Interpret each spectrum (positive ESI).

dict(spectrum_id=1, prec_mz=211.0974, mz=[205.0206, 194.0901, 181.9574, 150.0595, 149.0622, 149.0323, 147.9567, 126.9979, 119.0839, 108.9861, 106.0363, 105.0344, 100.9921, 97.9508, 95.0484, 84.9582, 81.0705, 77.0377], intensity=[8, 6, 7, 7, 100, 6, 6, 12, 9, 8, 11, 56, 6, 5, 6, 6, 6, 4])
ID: The ion is C11H15O4+. A better scan would help confirm this. Much of the strong signal is not assigned to this ion. RT = 1.8 min

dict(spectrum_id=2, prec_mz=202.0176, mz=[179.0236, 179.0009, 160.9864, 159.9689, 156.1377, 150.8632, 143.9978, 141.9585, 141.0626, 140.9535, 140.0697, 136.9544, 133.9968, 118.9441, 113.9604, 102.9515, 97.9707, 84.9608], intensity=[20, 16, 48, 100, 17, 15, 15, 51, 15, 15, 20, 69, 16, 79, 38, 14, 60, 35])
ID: Likely inorganic or metal-containing ion. RT = 1.9 min

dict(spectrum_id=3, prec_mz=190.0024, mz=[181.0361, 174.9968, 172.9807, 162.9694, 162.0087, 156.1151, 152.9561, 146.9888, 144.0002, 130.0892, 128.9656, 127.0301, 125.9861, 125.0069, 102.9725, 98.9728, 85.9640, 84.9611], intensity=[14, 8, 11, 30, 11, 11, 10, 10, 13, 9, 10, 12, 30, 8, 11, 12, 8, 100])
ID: Likely inorganic or metal-containing ion. A better scan would help confirm this. RT = 1.7 min

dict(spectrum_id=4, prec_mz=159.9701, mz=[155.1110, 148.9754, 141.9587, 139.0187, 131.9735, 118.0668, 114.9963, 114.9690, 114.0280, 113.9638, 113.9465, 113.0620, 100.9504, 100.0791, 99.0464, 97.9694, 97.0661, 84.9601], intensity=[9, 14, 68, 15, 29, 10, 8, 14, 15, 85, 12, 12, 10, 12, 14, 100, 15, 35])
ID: Likely inorganic or metal-containing ion. RT = 1.8 min

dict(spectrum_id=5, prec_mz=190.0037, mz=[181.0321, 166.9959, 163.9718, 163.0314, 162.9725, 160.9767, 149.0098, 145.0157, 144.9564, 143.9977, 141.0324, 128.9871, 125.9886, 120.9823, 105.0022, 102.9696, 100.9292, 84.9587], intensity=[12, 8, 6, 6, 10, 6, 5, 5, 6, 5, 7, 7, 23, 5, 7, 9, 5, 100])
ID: Likely inorganic or metal-containing ion. A better scan would help confirm this. RT = 1.9 min

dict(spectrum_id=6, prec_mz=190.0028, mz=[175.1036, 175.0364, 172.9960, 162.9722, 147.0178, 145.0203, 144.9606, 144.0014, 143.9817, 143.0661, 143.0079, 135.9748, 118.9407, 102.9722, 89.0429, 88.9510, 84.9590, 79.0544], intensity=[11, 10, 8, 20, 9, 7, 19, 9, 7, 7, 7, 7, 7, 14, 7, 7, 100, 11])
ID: Likely inorganic or metal-containing ion. A better scan would help confirm this. RT = 1.8 min

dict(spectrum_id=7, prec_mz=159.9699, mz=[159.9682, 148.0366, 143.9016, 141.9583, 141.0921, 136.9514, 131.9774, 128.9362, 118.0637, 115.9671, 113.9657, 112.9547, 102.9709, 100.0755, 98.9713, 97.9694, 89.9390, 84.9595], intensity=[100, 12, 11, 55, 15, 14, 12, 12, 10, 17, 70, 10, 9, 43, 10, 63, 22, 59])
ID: Likely inorganic or metal-containing ion. RT = 1.8 min

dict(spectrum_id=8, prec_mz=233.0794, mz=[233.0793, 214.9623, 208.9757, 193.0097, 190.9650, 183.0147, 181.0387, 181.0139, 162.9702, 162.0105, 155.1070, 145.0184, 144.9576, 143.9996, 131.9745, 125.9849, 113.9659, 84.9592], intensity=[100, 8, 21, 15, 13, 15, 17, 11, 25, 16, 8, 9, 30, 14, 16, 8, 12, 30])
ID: The ion is C11H14NaO4+. Another ion of the same compound would help confirm this. Much of the strong signal is not assigned to this ion. RT = 1.7 min

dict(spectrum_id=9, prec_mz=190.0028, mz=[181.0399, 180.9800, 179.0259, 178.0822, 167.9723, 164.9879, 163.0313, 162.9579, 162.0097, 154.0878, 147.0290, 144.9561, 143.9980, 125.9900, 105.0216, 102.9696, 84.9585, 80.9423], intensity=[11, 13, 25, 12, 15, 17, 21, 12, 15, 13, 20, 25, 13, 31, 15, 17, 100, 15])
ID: Likely inorganic or metal-containing ion. A better scan would help confirm this. RT = 1.9 min

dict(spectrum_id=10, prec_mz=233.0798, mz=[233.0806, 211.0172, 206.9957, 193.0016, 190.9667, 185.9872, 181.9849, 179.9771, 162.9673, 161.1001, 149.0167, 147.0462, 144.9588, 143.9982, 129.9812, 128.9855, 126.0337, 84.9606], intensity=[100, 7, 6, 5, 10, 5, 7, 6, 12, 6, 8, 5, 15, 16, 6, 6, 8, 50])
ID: Ion formula probably C11H14NaO4+. Another ion of the same compound would help confirm this. RT = 1.8 min

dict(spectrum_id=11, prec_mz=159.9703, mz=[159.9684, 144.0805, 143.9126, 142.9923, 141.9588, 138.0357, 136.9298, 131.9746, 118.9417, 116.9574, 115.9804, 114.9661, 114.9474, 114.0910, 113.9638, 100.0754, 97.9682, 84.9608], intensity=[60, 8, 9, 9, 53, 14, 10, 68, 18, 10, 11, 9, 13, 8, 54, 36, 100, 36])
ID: Likely inorganic or metal-containing ion. RT = 1.7 min

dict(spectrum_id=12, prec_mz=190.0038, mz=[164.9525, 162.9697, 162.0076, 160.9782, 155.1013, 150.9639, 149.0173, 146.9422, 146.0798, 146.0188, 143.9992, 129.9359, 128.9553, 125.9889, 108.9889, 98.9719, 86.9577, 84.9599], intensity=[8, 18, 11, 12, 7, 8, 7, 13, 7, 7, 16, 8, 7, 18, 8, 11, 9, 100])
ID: Likely inorganic or metal-containing ion. A better scan would help confirm this. RT = 1.7 min

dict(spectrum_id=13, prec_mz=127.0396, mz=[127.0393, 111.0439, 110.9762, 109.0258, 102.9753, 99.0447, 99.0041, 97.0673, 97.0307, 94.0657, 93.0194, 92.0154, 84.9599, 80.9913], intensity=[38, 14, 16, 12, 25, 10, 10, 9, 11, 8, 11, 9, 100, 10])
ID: Ion formula probably C6H7O3+. Much of the strong signal is not assigned to this ion. RT = 1.7 min

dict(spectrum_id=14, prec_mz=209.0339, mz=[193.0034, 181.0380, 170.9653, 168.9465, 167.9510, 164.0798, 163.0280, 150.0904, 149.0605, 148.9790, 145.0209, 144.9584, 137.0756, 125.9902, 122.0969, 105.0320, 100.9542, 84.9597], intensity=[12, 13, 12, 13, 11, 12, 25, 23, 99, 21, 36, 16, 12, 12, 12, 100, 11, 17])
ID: Precursor loses CO to 181.0380, CH2O2 to 163.0280. RT = 1.7 min

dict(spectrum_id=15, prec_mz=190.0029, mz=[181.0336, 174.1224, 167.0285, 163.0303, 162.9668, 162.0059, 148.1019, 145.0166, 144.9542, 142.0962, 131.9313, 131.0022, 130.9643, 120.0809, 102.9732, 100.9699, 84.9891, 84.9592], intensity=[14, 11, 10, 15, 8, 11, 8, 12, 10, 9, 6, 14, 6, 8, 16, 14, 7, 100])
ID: Likely inorganic or metal-containing ion. A better scan would help confirm this. RT = 1.7 min

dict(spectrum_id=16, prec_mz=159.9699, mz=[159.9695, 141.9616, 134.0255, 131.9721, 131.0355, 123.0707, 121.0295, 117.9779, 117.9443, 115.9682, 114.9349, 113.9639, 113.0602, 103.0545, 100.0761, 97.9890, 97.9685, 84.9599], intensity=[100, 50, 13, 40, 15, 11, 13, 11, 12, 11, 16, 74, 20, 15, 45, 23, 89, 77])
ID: Likely inorganic or metal-containing ion. RT = 1.8 min

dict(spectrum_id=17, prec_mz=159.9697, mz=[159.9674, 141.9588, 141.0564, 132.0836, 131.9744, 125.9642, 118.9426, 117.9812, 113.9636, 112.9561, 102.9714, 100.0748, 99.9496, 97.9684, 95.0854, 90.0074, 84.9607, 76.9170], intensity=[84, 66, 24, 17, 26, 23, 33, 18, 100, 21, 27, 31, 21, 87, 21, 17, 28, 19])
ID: Likely inorganic or metal-containing ion. RT = 1.8 min

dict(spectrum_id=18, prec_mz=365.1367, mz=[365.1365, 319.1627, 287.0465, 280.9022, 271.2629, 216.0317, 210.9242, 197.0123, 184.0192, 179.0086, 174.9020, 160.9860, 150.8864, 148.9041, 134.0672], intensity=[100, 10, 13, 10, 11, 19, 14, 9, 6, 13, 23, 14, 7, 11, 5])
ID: The ion is C20H22NaO5+. Another ion of the same compound would help confirm this. RT = 1.7 min

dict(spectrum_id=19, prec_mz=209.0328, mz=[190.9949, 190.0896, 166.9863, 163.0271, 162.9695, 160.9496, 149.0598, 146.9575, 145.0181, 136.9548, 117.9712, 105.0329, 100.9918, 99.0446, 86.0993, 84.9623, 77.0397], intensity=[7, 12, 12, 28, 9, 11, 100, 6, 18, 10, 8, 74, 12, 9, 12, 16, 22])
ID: Precursor loses C3H6 to 166.9863, CH2O2 to 163.0271. Fragments with one fitting formula: 99.0446 C5H7O2+, 77.0397 C6H5+. RT = 2.0 min

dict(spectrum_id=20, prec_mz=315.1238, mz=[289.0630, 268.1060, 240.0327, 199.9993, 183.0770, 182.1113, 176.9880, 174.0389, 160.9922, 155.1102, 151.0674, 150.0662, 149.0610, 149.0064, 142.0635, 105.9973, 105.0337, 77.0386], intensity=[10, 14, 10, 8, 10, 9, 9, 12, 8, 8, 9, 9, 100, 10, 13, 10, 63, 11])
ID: [M+H]+ of C18H18O5; probably Diethylene glycol dibenzoate, O=C(OCCOCCOC(=O)c1ccccc1)c1ccccc1 or a near isomer. RT = 1.8 min.
Possible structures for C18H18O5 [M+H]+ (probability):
  Diethylene glycol dibenzoate, O=C(OCCOCCOC(=O)c1ccccc1)c1ccccc1: 0.43
  2-[2-(2-benzoyloxyethoxy)ethyl]benzoic acid, O=C(OCCOCCc1ccccc1C(=O)O)c1ccccc1: 0.04
  not listed: 0.53
Peak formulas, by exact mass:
  77.0386 C6H5+
  105.0337 C7H5O+
  149.0610 C9H9O2+ (loss of C9H10O3)

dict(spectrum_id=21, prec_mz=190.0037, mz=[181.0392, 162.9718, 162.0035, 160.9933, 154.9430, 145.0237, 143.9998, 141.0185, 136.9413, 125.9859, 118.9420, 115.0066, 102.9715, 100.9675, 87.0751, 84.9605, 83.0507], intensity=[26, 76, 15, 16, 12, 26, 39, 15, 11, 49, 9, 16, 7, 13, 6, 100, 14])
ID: Likely inorganic or metal-containing ion. A better scan would help confirm this. RT = 1.7 min

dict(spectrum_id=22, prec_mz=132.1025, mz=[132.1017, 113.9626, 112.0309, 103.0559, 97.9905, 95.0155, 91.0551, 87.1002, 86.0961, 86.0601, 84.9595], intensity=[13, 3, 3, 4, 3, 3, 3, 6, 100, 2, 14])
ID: Tentatively Leucine, CC(C)CC(N)C(=O)O or a related isomer (C6H13NO2, [M+H]+). RT = 1.7 min.
Possible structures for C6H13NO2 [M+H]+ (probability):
  Leucine, CC(C)CC(N)C(=O)O: 0.60
  Isoleucine, CCC(C)C(N)C(=O)O: 0.07
  not listed: 0.33
Peak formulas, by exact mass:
  86.0961 C5H12N+ (loss of CH2O2)
  132.1017 C6H14NO2+ precursor

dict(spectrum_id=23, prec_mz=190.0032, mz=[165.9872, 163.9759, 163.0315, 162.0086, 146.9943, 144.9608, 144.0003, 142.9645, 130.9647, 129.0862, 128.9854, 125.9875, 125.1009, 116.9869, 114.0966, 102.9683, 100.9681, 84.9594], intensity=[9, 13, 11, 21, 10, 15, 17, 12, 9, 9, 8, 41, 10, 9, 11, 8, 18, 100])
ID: Likely inorganic or metal-containing ion. A better scan would help confirm this. RT = 2.0 min

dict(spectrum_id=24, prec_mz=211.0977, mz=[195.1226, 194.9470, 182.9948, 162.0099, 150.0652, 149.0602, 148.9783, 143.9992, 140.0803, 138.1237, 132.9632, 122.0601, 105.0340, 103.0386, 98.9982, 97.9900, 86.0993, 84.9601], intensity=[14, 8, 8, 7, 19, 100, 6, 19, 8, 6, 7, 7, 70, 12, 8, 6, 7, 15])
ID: Likely formula C11H14O4 ([M+H]+, ion C11H15O4+). A better scan would help confirm this. RT = 1.8 min.
Possible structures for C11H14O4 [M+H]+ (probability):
  2-(2-Hydroxyethoxy)ethyl benzoate, O=C(OCCOCCO)c1ccccc1: 0.33
  2-(methoxymethoxy)ethyl benzoate, COCOCCOC(=O)c1ccccc1: 0.03
  not listed: 0.64
Peak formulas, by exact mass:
  103.0386 C4H7O3+ (loss of C7H8O)
  105.0340 C7H5O+ (loss of C4H10O3)
  149.0602 C9H9O2+ (loss of C2H6O2)

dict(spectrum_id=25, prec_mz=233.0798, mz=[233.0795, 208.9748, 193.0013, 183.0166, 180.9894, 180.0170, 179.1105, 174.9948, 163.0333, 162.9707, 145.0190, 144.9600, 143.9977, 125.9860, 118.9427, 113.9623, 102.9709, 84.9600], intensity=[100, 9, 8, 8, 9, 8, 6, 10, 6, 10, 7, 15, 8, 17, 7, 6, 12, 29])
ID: Ion formula probably C11H14NaO4+. Another ion of the same compound would help confirm this. RT = 1.7 min

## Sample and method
Source: Homo sapiens
Mass spectrometer: maXis
Material: stool
Extract: ethanol extraction
Recent antibiotic use: Never
Clinical group: rotavirus vaccine responder
Title: CMI - UVA Fecal Metabolomics 10.11.2018
